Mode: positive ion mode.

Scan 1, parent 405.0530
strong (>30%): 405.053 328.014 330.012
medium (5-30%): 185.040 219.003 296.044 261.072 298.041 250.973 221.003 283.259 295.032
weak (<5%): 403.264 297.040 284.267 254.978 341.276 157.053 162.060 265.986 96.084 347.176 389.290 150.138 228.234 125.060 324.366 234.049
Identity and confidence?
Ion C24H18ClS2+, likely [M]+ of C24H18ClS2; structure open. Observed at 10.1 min.
Possible structures for C24H18ClS2 [M]+ (probability): Clc1ccc(Sc2ccc([S+](c3ccccc3)c3ccccc3)cc2)cc1 (in silico): 0.18; (4-chlorophenyl)-phenyl-(4-phenylsulfanylphenyl)sulfanium, Clc1ccc([S+](c2ccccc2)c2ccc(Sc3ccccc3)cc2)cc1: 0.08; something else: 0.74
Annotated peaks: m/z 405.053 C24H18ClS2+ (precursor); m/z 328.014 C18H13ClS2+•; m/z 295.032 C18H12ClS+ (loss of C6H6S); m/z 261.072 C18H13S+ (loss of C6H5ClS); m/z 250.973 C12H8ClS2+ (loss of C12H10); m/z 219.003 C12H8ClS+ (loss of C12H10S); m/z 185.040 C12H9S+

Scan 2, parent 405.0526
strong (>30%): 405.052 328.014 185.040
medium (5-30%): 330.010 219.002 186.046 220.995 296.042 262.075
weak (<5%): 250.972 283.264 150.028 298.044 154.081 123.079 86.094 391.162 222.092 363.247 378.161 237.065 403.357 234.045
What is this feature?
Ion C24H18ClS2+, likely [M]+ of C24H18ClS2; structure open. Observed at 10.1 min.
Possible structures for C24H18ClS2 [M]+ (probability): Clc1ccc(Sc2ccc([S+](c3ccccc3)c3ccccc3)cc2)cc1 (in silico): 0.18; (4-chlorophenyl)-phenyl-(4-phenylsulfanylphenyl)sulfanium, Clc1ccc([S+](c2ccccc2)c2ccc(Sc3ccccc3)cc2)cc1: 0.08; something else: 0.74
Annotated peaks: m/z 405.052 C24H18ClS2+ (precursor); m/z 328.014 C18H13ClS2+•; m/z 219.002 C12H8ClS+ (loss of C12H10S); m/z 185.040 C12H9S+

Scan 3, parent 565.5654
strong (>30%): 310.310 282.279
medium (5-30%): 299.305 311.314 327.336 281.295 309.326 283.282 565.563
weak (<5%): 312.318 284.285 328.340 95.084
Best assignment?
Likely N-[2-(hexadecanoylamino)ethyl]octadecanamide, CCCCCCCCCCCCCCCCCC(=O)NCCNC(=O)CCCCCCCCCCCCCCC or a close isomer (C36H72N2O2, [M+H]+). Class: Fatty Acyls. Observed at 10.2 min.
Possible structures for C36H72N2O2 [M+H]+ (probability): N-[2-(hexadecanoylamino)ethyl]octadecanamide, CCCCCCCCCCCCCCCCCC(=O)NCCNC(=O)CCCCCCCCCCCCCCC: 0.73; something else: 0.27
Annotated peaks: m/z 565.563 C36H73N2O2+ (precursor); m/z 327.336 C20H43N2O+; m/z 310.310 C20H40NO+; m/z 309.326 C20H41N2+; m/z 299.305 C18H39N2O+; m/z 282.279 C18H36NO+; m/z 281.295 C18H37N2+

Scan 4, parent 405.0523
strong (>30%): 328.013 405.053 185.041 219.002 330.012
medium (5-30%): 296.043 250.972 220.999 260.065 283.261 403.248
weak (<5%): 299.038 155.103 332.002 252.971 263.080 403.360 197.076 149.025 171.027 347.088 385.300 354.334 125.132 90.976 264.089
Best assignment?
Ion C24H18ClS2+, likely [M]+ of C24H18ClS2; structure open. Observed at 10.1 min.
Possible structures for C24H18ClS2 [M]+ (probability): Clc1ccc(Sc2ccc([S+](c3ccccc3)c3ccccc3)cc2)cc1 (in silico): 0.18; (4-chlorophenyl)-phenyl-(4-phenylsulfanylphenyl)sulfanium, Clc1ccc([S+](c2ccccc2)c2ccc(Sc3ccccc3)cc2)cc1: 0.08; something else: 0.74
Annotated peaks: m/z 405.053 C24H18ClS2+ (precursor); m/z 328.013 C18H13ClS2+•; m/z 250.972 C12H8ClS2+ (loss of C12H10); m/z 219.002 C12H8ClS+ (loss of C12H10S); m/z 185.041 C12H9S+

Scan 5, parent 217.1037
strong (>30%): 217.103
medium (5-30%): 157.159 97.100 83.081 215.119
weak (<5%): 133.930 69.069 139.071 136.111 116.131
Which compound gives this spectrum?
Fragments with one fitting formula: 97.100 C7H13+. No confident formula. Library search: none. Observed at 10.4 min.

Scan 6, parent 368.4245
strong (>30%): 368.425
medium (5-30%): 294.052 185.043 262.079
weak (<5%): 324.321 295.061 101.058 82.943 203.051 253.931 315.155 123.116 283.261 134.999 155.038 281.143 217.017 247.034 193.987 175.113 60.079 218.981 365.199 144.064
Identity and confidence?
Ion formula probably C25H54N+. This scan alone may not settle the call. Observed at 10.0 min.

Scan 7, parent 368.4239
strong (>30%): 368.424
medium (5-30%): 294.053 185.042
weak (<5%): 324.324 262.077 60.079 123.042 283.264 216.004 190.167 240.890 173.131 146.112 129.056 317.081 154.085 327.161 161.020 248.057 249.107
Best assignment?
Ion formula probably C25H54N+. This scan alone may not settle the call. Observed at 10.1 min.

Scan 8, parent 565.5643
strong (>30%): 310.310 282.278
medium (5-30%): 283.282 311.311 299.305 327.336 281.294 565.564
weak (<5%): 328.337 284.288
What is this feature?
Likely N-[2-(hexadecanoylamino)ethyl]octadecanamide, CCCCCCCCCCCCCCCCCC(=O)NCCNC(=O)CCCCCCCCCCCCCCC or a close isomer (C36H72N2O2, [M+H]+). Class: Fatty Acyls. Observed at 10.1 min.
Possible structures for C36H72N2O2 [M+H]+ (probability): N-[2-(hexadecanoylamino)ethyl]octadecanamide, CCCCCCCCCCCCCCCCCC(=O)NCCNC(=O)CCCCCCCCCCCCCCC: 0.73; something else: 0.27
Annotated peaks: m/z 565.564 C36H73N2O2+ (precursor); m/z 327.336 C20H43N2O+; m/z 310.310 C20H40NO+; m/z 299.305 C18H39N2O+; m/z 282.278 C18H36NO+; m/z 281.294 C18H37N2+

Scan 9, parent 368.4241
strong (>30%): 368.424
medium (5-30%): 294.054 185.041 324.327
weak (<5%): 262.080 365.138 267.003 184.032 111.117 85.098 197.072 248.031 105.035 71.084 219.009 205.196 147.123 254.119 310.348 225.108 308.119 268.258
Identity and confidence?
Ion formula probably C25H54N+. This scan alone may not settle the call. Observed at 10.3 min.

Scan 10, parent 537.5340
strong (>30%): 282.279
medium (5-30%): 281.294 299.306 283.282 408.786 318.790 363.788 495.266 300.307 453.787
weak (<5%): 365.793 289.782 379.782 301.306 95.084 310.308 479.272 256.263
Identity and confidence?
Tentatively N-[2-(hexadecanoylamino)ethyl]hexadecanamide, CCCCCCCCCCCCCCCC(=O)NCCNC(=O)CCCCCCCCCCCCCCC or a related isomer (C34H68N2O2, [M+H]+). Class: Fatty Acyls. Observed at 10.3 min.
Possible structures for C34H68N2O2 [M+H]+ (probability): N-[2-(hexadecanoylamino)ethyl]hexadecanamide, CCCCCCCCCCCCCCCC(=O)NCCNC(=O)CCCCCCCCCCCCCCC: 0.37; something else: 0.63
Annotated peaks: m/z 282.279 C18H36NO+; m/z 281.294 C18H37N2+

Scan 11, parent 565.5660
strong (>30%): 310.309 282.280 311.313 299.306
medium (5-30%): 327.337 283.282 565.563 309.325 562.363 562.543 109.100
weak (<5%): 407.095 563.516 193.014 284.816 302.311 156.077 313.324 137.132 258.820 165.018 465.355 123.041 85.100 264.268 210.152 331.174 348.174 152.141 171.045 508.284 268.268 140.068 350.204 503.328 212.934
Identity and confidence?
Likely N-[2-(hexadecanoylamino)ethyl]octadecanamide, CCCCCCCCCCCCCCCCCC(=O)NCCNC(=O)CCCCCCCCCCCCCCC or a close isomer (C36H72N2O2, [M+H]+). Observed at 10.0 min.
Possible structures for C36H72N2O2 [M+H]+ (probability): N-[2-(hexadecanoylamino)ethyl]octadecanamide, CCCCCCCCCCCCCCCCCC(=O)NCCNC(=O)CCCCCCCCCCCCCCC: 0.71; something else: 0.29
Annotated peaks: m/z 565.563 C36H73N2O2+ (precursor); m/z 327.337 C20H43N2O+; m/z 310.309 C20H40NO+; m/z 309.325 C20H41N2+; m/z 299.306 C18H39N2O+; m/z 282.280 C18H36NO+; m/z 109.100 C8H13+

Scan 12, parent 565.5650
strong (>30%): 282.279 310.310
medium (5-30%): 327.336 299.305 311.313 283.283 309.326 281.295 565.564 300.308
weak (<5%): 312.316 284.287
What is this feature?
Likely N-[2-(hexadecanoylamino)ethyl]octadecanamide, CCCCCCCCCCCCCCCCCC(=O)NCCNC(=O)CCCCCCCCCCCCCCC or a close isomer (C36H72N2O2, [M+H]+). Class: Fatty Acyls. Observed at 10.2 min.
Possible structures for C36H72N2O2 [M+H]+ (probability): N-[2-(hexadecanoylamino)ethyl]octadecanamide, CCCCCCCCCCCCCCCCCC(=O)NCCNC(=O)CCCCCCCCCCCCCCC: 0.73; something else: 0.27
Annotated peaks: m/z 565.564 C36H73N2O2+ (precursor); m/z 327.336 C20H43N2O+; m/z 310.310 C20H40NO+; m/z 309.326 C20H41N2+; m/z 299.305 C18H39N2O+; m/z 282.279 C18H36NO+; m/z 281.295 C18H37N2+

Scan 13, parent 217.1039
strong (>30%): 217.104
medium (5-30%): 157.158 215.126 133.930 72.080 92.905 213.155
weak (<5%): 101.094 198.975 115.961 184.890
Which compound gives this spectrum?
Fragments with one fitting formula: 72.080 C4H10N+. No confident formula. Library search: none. Observed at 10.2 min.

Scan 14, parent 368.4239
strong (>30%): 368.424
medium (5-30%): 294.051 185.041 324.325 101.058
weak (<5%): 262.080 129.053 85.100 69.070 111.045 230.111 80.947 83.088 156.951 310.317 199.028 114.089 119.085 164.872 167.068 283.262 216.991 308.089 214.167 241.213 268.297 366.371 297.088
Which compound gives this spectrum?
Ion formula probably C25H54N+. This scan alone may not settle the call. Observed at 10.1 min.

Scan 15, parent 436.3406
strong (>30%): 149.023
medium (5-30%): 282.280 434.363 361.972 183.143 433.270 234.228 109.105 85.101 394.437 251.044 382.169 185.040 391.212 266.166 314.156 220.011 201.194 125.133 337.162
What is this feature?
Ion formula probably C26H46NO4+. Class: Benzene and substituted derivatives. Observed at 10.1 min.
Possible structures for C26H42O4 [M+NH4]+ (probability): Dinonyl phthalate, CCCCCCCCCOC(=O)c1ccccc1C(=O)OCCCCCCCCC: 0.10; Octyl decyl phthalate, CCCCCCCCCCOC(=O)c1ccccc1C(=O)OCCCCCCCC: 0.04; bis(2-ethylheptyl) benzene-1,2-dicarboxylate, CCCCCC(CC)COC(=O)c1ccccc1C(=O)OCC(CC)CCCCC: 0.03; something else: 0.83
Annotated peaks: m/z 149.023 C8H5O3+; m/z 85.101 C6H13+

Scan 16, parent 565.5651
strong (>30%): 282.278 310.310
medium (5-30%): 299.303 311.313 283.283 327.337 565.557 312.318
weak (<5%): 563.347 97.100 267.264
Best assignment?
Likely N-[2-(hexadecanoylamino)ethyl]octadecanamide, CCCCCCCCCCCCCCCCCC(=O)NCCNC(=O)CCCCCCCCCCCCCCC or a close isomer (C36H72N2O2, [M+H]+). Observed at 10.0 min.
Possible structures for C36H72N2O2 [M+H]+ (probability): N-[2-(hexadecanoylamino)ethyl]octadecanamide, CCCCCCCCCCCCCCCCCC(=O)NCCNC(=O)CCCCCCCCCCCCCCC: 0.71; something else: 0.29
Annotated peaks: m/z 565.557 C36H73N2O2+ (precursor); m/z 327.337 C20H43N2O+; m/z 310.310 C20H40NO+; m/z 299.303 C18H39N2O+; m/z 282.278 C18H36NO+

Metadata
MS platform: impact
Study design: Pseudomonas aeruginosa PAO1 was grown statically for 72 h in synthetic cystic fibrosis sputum medium (SCFM1) with or without 0.5% porcine gastric mucin. The study asks how mucin changes secondary metabolite production, including siderophores. Uninoculated medium controls and standard mixes were also run.
This injection: run type: standard
Dataset: Porcine Gastric Mucin Impacts Pseudomonas aeruginosa Chemotype
